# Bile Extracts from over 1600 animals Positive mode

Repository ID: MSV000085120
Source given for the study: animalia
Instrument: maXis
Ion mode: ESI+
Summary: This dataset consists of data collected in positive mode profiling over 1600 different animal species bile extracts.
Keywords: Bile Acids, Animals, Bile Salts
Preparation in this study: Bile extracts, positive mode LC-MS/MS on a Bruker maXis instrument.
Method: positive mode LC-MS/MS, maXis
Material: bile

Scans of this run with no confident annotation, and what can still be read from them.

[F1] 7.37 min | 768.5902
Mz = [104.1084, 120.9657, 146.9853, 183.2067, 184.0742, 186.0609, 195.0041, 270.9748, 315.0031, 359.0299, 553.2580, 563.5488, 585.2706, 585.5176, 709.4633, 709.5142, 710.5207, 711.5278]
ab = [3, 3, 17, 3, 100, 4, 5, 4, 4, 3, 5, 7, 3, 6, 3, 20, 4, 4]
ion = ["", "", "C4H4O4P+", "", "", "", "C5H8O6P+", "", "", "", "", "C41H71+", "", "", "", "C41H74O7P+ loss of C3H9N", "", ""]
Result: Probably PC O-36:4, C44H82NO7P, as [M+H]+. A better scan would help confirm this.

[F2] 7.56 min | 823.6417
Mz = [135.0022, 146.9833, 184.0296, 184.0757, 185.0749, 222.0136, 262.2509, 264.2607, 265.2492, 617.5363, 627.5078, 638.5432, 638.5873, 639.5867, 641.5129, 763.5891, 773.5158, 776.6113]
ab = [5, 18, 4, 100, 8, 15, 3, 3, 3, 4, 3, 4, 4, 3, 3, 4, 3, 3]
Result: A weak lead: SM 43:5;O2, C48H89N2O6P, [M+H]+. The selected precursor is its M+2 isotope peak.

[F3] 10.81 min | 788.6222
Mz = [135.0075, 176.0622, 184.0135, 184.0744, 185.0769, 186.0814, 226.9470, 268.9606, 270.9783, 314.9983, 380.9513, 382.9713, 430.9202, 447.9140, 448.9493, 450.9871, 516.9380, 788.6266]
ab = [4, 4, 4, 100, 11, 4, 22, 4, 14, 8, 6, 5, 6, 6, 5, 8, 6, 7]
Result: C44H87NO8P+; most likely C44H86NO8P as [M+H]+. No structure assigned. Class: Glycerophospholipids. A better scan would help confirm this.

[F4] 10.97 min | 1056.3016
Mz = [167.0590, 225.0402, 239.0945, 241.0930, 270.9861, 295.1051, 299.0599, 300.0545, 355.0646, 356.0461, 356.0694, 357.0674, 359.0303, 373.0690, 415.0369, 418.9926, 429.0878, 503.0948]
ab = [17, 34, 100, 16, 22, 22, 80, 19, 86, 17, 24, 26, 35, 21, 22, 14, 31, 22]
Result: Reads as siloxane background ion.

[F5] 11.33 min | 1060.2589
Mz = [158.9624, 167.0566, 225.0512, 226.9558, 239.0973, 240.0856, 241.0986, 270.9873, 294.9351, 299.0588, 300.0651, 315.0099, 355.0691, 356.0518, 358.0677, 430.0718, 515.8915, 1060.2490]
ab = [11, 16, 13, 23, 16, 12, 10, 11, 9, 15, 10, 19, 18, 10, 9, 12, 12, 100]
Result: Reads as siloxane background ion. A better scan would help confirm this.

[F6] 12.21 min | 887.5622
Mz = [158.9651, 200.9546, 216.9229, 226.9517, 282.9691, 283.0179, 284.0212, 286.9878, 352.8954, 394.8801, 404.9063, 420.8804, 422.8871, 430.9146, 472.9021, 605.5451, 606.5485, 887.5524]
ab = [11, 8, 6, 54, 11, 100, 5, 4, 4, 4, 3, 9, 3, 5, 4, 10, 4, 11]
ion = ["", "C4H3NaO6P+", "", "", "", "C6H13NaO9P+", "", "", "", "", "", "", "", "", "", "", "", "C45H85NaO13P+ (precursor)"]
Result: Probably PI 36:1, C45H85O13P, as [M+Na]+.
